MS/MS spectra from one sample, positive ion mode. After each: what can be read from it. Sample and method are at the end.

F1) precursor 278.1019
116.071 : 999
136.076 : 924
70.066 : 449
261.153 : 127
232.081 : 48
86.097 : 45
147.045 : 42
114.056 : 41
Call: Likely formula C14H15NO5 ([M+H]+, ion C14H16NO5+). Likely class: Carboxylic acids and derivatives. Retention 5.9 min.
Annotated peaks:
- m/z 70.066 C4H8N+
- m/z 114.056 C5H8NO2+
- m/z 116.071 C5H10NO2+
- m/z 136.076 C8H10NO+
- m/z 147.045 C9H7O2+

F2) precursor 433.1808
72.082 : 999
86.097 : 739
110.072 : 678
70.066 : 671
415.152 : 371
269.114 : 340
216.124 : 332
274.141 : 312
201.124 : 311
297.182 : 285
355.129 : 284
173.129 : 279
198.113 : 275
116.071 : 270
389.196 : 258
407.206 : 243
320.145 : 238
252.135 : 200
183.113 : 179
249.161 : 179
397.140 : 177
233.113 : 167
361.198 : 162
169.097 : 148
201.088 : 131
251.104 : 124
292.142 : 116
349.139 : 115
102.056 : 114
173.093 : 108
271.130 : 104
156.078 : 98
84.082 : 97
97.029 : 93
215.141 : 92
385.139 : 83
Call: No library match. Formula: undetermined. Losses from the precursor: C6H10O5 to 271.130. Low-mass fragments fit 173.129 C8H17N2O2+, 173.093 C7H13N2O3+, 156.078 C6H10N3O2+, 116.071 C5H10NO2+, 110.072 C5H8N3+, 102.056 C4H8NO2+, 97.029 C5H5O2+, 86.097 C5H12N+, 84.082 C5H10N+, 72.082 C4H10N+, 70.066 C4H8N+. Possible markers: 110.072 (histidine immonium), 86.097 (leucine or isoleucine immonium), 70.066 (proline immonium). Retention 5.9 min.

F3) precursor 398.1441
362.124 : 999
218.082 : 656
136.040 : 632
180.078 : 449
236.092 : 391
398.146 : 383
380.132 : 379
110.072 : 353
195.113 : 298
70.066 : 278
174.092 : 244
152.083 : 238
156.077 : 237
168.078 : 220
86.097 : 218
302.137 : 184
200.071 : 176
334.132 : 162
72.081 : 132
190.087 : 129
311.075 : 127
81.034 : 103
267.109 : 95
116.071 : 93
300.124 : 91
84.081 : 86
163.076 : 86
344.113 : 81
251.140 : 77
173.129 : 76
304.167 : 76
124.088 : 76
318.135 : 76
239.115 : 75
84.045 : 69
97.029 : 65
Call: Best ion formula, uncertain: C18H24NO9+. Retention 5.9 min.
Annotated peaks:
- m/z 70.066 C4H8N+
- m/z 72.081 C4H10N+
- m/z 81.034 C5H5O+
- m/z 84.045 C4H6NO+
- m/z 84.081 C5H10N+
- m/z 86.097 C5H12N+
- m/z 97.029 C5H5O2+
- m/z 116.071 C5H10NO2+
- m/z 136.040 C7H6NO2+
- m/z 163.076 C10H11O2+
- m/z 174.092 C11H12NO+
- m/z 190.087 C11H12NO2+
- m/z 200.071 C12H10NO2+
- m/z 218.082 C12H12NO3+
- m/z 236.092 C12H14NO4+
- m/z 267.109 C10H19O8+
- m/z 300.124 C17H18NO4+
- m/z 302.137 C14H22O7+•
- m/z 318.135 C17H20NO5+
- m/z 344.113 C18H18NO6+
- m/z 362.124 C18H20NO7+
- m/z 398.146 precursor

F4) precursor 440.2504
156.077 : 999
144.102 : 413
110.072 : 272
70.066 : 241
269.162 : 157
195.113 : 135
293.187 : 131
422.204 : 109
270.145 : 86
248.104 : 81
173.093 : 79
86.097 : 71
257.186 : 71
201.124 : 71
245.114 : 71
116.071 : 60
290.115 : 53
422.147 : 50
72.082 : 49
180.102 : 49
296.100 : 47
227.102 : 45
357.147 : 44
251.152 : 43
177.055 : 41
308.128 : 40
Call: Likely formula C20H33N5O6 ([M+H]+, ion C20H34N5O6+). Retention 5.9 min.
Annotated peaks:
- m/z 70.066 C4H8N+
- m/z 72.082 C4H10N+
- m/z 86.097 C5H12N+
- m/z 110.072 C5H8N3+
- m/z 116.071 C5H10NO2+
- m/z 144.102 C7H14NO2+
- m/z 156.077 C6H10N3O2+
- m/z 173.093 C7H13N2O3+
- m/z 177.055 C10H9O3+
- m/z 180.102 C10H14NO2+
- m/z 195.113 C10H15N2O2+
- m/z 201.124 C9H17N2O3+
- m/z 245.114 C10H17N2O5+
- m/z 248.104 C12H14N3O3+
- m/z 251.152 C12H19N4O2+
- m/z 257.186 C13H25N2O3+
- m/z 269.162 C12H21N4O3+
- m/z 270.145 C12H20N3O4+
- m/z 293.187 C16H25N2O3+
- m/z 296.100 C11H14N5O5+

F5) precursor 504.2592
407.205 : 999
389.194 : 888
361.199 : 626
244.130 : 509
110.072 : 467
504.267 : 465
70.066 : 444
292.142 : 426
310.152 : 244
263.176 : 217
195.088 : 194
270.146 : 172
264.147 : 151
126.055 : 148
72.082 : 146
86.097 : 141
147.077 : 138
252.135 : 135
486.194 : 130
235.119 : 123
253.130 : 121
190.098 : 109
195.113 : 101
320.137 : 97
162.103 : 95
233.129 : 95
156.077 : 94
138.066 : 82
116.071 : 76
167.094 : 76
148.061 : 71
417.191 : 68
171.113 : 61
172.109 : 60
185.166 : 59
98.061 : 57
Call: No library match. Formula: undetermined. Low-mass fragments fit 172.109 C7H14N3O2+, 162.103 C9H12N3+, 156.077 C6H10N3O2+, 147.077 C5H11N2O3+, 138.066 C6H8N3O+, 126.055 C6H8NO2+, 116.071 C5H10NO2+, 110.072 C5H8N3+, 98.061 C5H8NO+, 86.097 C5H12N+, 72.082 C4H10N+, 70.066 C4H8N+. Possible markers: 110.072 (histidine immonium), 70.066 (proline immonium). Retention 5.9 min.

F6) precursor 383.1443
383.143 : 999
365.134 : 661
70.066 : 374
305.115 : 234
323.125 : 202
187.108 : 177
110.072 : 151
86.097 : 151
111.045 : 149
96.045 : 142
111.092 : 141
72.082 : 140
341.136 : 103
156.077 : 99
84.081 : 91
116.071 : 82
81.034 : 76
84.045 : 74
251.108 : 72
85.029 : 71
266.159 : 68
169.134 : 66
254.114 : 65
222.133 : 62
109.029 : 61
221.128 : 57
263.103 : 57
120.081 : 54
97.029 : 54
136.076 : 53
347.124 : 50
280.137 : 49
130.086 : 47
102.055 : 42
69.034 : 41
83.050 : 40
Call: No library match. Formula: undetermined. Losses from the precursor: C2H2O to 341.136, C2H4O2 to 323.125. Low-mass fragments fit 169.134 C9H17N2O+, 156.077 C6H10N3O2+, 136.076 C8H10NO+, 120.081 C8H10N+, 116.071 C5H10NO2+, 111.092 C6H11N2+, 111.045 C6H7O2+, 110.072 C5H8N3+, 109.029 C6H5O2+, 102.055 C4H8NO2+, 97.029 C5H5O2+, 96.045 C5H6NO+, 86.097 C5H12N+, 85.029 C4H5O2+, 84.081 C5H10N+, 84.045 C4H6NO+, 83.050 C5H7O+, 81.034 C5H5O+, 72.082 C4H10N+, 70.066 C4H8N+, 69.034 C4H5O+. Possible markers: 110.072 (histidine immonium), 86.097 (leucine or isoleucine immonium), 70.066 (proline immonium). Retention 5.9 min.

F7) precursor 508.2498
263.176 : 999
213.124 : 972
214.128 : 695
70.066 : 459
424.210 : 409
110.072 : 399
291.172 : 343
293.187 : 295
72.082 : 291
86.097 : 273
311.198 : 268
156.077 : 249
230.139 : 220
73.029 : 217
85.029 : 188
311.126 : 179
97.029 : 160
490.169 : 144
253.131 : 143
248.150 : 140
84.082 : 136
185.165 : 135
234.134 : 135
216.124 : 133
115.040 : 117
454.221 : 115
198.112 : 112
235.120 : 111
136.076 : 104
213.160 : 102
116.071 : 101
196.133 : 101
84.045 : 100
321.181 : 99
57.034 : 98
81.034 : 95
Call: Likely formula C21H37N3O11 ([M+H]+, ion C21H38N3O11+). A better scan would help confirm this. Retention 5.9 min.
Annotated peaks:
- m/z 57.034 C3H5O+
- m/z 70.066 C4H8N+
- m/z 72.082 C4H10N+
- m/z 73.029 C3H5O2+
- m/z 81.034 C5H5O+
- m/z 84.045 C4H6NO+
- m/z 84.082 C5H10N+
- m/z 85.029 C4H5O2+
- m/z 86.097 C5H12N+
- m/z 97.029 C5H5O2+
- m/z 110.072 C5H8N3+
- m/z 115.040 C5H7O3+
- m/z 116.071 C5H10NO2+
- m/z 136.076 C8H10NO+
- m/z 156.077 C6H10N3O2+
- m/z 185.165 C10H21N2O+
- m/z 196.133 C11H18NO2+
- m/z 198.112 C10H16NO3+
- m/z 213.124 C10H17N2O3+
- m/z 213.160 C11H21N2O2+
- m/z 216.124 C10H18NO4+
- m/z 230.139 C11H20NO4+
- m/z 234.134 C10H20NO5+
- m/z 248.150 C11H22NO5+
- m/z 263.176 C15H23N2O2+
- m/z 293.187 C16H25N2O3+
- m/z 311.198 C16H27N2O4+
- m/z 424.210 C20H30N3O7+
- m/z 454.221 C21H32N3O8+

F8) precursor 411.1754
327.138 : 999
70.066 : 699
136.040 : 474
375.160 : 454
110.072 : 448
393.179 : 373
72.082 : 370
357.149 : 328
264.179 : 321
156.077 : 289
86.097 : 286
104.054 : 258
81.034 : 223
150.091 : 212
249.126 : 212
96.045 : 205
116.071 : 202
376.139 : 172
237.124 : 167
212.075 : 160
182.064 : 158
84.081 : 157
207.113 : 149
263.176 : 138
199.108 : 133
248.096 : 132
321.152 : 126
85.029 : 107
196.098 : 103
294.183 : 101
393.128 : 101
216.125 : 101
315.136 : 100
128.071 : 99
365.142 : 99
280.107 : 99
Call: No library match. Formula: undetermined. Losses from the precursor: H2O + NH3 to 376.139. Low-mass fragments fit 156.077 C6H10N3O2+, 128.071 C6H10NO2+, 116.071 C5H10NO2+, 110.072 C5H8N3+, 96.045 C5H6NO+, 86.097 C5H12N+, 85.029 C4H5O2+, 84.081 C5H10N+, 81.034 C5H5O+, 72.082 C4H10N+, 70.066 C4H8N+. Possible markers: 110.072 (histidine immonium), 86.097 (leucine or isoleucine immonium), 84.081 (lysine or pipecolate immonium). Retention 5.9 min.

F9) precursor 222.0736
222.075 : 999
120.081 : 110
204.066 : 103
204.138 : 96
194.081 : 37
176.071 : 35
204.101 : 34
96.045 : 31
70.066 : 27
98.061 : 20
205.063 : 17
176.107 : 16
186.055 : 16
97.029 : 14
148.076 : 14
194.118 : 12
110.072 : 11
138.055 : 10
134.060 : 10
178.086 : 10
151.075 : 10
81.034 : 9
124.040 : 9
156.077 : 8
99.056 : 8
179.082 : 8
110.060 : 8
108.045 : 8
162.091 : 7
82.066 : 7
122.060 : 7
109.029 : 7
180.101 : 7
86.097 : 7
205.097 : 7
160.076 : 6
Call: The ion is C9H13NNaO4+. Another ion of the same compound would help confirm this. Retention 5.9 min.

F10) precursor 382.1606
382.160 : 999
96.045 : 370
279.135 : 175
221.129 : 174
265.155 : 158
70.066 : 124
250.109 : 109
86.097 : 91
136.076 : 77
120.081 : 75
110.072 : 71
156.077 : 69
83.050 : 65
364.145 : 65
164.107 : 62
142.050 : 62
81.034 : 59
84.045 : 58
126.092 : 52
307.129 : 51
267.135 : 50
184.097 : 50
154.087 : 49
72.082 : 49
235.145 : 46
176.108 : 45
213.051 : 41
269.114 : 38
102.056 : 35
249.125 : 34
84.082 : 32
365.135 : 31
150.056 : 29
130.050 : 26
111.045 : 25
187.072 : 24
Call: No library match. Tentative formulas, best first: C17H24N3O7+ (score 0.85, explains 96%). The first would be C17H23N3O7 as [M+H]+. Under C17H24N3O7+: peaks explained: 365.135 C17H21N2O7+, 307.129 C15H19N2O5+, 279.135 C14H19N2O4+, 269.114 C12H17N2O5+, 267.135 C13H19N2O4+, 265.155 C14H21N2O3+, 250.109 C13H16NO4+, 249.125 C13H17N2O3+, 235.145 C13H19N2O2+, 221.129 C12H17N2O2+, 213.051 C8H9N2O5+, 187.072 C7H11N2O4+, 184.097 C9H14NO3+, 176.108 C11H14NO+, 164.107 C10H14NO+, 156.077 C6H10N3O2+, 154.087 C8H12NO2+, 150.056 C8H8NO2+, 142.050 C6H8NO3+, 136.076 C8H10NO+, 130.050 C5H8NO3+, 126.092 C7H12NO+, 120.081 C8H10N+, 111.045 C6H7O2+, 110.072 C5H8N3+, 102.056 C4H8NO2+, 96.045 C5H6NO+, 86.097 C5H12N+, 84.082 C5H10N+, 84.045 C4H6NO+, 83.050 C5H7O+, 81.034 C5H5O+, 72.082 C4H10N+, 70.066 C4H8N+. Losses from the precursor: C2H5NO2 to 307.129. Retention 5.9 min.

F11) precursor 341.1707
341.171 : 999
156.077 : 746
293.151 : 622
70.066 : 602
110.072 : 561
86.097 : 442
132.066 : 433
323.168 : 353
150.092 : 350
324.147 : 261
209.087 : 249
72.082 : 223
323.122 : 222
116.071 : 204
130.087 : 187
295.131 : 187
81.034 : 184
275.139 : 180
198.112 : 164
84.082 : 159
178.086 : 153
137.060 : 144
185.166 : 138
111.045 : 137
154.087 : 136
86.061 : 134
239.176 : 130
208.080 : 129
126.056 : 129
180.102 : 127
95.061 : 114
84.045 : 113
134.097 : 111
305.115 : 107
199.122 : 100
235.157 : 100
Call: Likely formula C16H24N2O6 ([M+H]+, ion C16H25N2O6+). Retention 5.9 min.
Annotated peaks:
- m/z 70.066 C4H8N+
- m/z 72.082 C4H10N+
- m/z 81.034 C5H5O+
- m/z 84.045 C4H6NO+
- m/z 84.082 C5H10N+
- m/z 86.061 C4H8NO+
- m/z 86.097 C5H12N+
- m/z 95.061 C5H7N2+
- m/z 111.045 C6H7O2+
- m/z 116.071 C5H10NO2+
- m/z 126.056 C6H8NO2+
- m/z 130.087 C6H12NO2+
- m/z 132.066 C5H10NO3+
- m/z 134.097 C9H12N+
- m/z 137.060 C8H9O2+
- m/z 150.092 C9H12NO+
- m/z 154.087 C8H12NO2+
- m/z 178.086 C10H12NO2+
- m/z 180.102 C10H14NO2+
- m/z 185.166 C10H21N2O+
- m/z 198.112 C10H16NO3+
- m/z 239.176 C13H23N2O2+
- m/z 275.139 C15H19N2O3+
- m/z 293.151 C15H21N2O4+
- m/z 295.131 C14H19N2O5+
- m/z 324.147 C16H22NO6+
- m/z 341.171 precursor

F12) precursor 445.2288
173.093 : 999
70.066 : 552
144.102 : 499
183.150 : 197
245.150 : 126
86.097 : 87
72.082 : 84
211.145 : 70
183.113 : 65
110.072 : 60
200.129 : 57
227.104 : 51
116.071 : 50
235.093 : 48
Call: Likely formula C19H32N4O8 ([M+H]+, ion C19H33N4O8+). Likely class: Polypeptides. A better scan would help confirm this. Retention 5.9 min.
Annotated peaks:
- m/z 70.066 C4H8N+
- m/z 72.082 C4H10N+
- m/z 86.097 C5H12N+
- m/z 110.072 C5H8N3+
- m/z 116.071 C5H10NO2+
- m/z 144.102 C7H14NO2+
- m/z 173.093 C7H13N2O3+
- m/z 183.113 C9H15N2O2+
- m/z 183.150 C10H19N2O+
- m/z 200.129 C10H18NO3+
- m/z 211.145 C11H19N2O2+
- m/z 227.104 C10H15N2O4+
- m/z 235.093 C8H15N2O6+
- m/z 245.150 C11H21N2O4+

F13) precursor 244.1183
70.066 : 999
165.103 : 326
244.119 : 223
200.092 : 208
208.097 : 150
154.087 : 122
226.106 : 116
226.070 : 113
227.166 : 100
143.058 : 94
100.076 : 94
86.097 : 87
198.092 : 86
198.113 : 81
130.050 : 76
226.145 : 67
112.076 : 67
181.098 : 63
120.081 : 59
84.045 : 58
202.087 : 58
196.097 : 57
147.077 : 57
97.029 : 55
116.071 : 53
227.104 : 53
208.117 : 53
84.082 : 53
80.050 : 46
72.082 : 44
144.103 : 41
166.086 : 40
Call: Best ion formula, uncertain: C11H18NO5+. A better scan would help confirm this. Retention 5.9 min.
Annotated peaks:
- m/z 70.066 C4H8N+
- m/z 72.082 C4H10N+
- m/z 80.050 C5H6N+
- m/z 84.045 C4H6NO+
- m/z 84.082 C5H10N+
- m/z 86.097 C5H12N+
- m/z 97.029 C5H5O2+
- m/z 100.076 C5H10NO+
- m/z 112.076 C6H10NO+
- m/z 116.071 C5H10NO2+
- m/z 120.081 C8H10N+
- m/z 130.050 C5H8NO3+
- m/z 144.103 C7H14NO2+
- m/z 154.087 C8H12NO2+
- m/z 166.086 C9H12NO2+
- m/z 196.097 C10H14NO3+
- m/z 198.113 C10H16NO3+
- m/z 200.092 C9H14NO4+
- m/z 208.097 C11H14NO3+
- m/z 244.119 precursor

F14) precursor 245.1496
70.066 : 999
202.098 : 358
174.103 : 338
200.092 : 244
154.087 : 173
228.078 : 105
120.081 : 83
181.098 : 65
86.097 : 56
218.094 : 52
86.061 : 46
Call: Best ion formula, uncertain: C11H21N2O4+. Likely class: Carboxylic acids and derivatives. Retention 5.9 min.
Annotated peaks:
- m/z 70.066 C4H8N+
- m/z 86.061 C4H8NO+
- m/z 86.097 C5H12N+
- m/z 120.081 C8H10N+
- m/z 154.087 C8H12NO2+
- m/z 181.098 C9H13N2O2+

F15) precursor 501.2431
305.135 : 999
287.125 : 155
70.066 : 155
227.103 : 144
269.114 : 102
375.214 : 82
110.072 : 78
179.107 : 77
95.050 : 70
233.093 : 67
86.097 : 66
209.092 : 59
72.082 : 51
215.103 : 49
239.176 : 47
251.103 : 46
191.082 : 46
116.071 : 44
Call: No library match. Formula: undetermined. Low-mass fragments fit 110.072 C5H8N3+, 95.050 C6H7O+, 86.097 C5H12N+, 72.082 C4H10N+, 70.066 C4H8N+. Possible markers: 70.066 (proline immonium). Retention 5.9 min.

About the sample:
Source given for the study: cereal vinegar sediment (food)
Instrument: Q Exactive HF-X
Preparation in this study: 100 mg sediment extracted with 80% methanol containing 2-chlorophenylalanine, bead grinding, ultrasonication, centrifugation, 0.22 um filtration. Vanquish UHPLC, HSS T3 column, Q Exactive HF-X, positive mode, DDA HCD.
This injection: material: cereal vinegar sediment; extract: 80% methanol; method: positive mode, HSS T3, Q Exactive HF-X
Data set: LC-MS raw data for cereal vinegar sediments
